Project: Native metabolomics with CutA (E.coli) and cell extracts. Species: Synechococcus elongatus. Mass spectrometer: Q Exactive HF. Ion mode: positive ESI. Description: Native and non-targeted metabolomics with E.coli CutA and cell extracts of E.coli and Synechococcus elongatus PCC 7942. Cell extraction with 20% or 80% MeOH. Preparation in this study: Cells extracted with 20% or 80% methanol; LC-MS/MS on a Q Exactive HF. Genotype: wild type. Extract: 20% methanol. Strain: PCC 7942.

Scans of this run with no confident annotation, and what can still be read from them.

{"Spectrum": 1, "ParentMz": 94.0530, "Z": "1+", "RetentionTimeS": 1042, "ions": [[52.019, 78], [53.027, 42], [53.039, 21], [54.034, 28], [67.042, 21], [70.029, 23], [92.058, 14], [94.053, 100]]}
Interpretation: Neutral losses: HCN to 67.042. No formula scored well. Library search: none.

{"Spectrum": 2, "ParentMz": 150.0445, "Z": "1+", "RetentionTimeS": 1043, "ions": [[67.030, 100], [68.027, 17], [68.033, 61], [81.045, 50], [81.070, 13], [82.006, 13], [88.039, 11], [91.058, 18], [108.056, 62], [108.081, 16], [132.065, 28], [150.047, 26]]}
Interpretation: Small ions: 88.039 C3H6NO2+, 81.045 C4H5N2+. No formula scored well. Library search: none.

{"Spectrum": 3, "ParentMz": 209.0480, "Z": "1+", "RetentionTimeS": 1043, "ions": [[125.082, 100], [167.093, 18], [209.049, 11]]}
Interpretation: Reads as metal adduct ion. This scan alone may not settle the call.
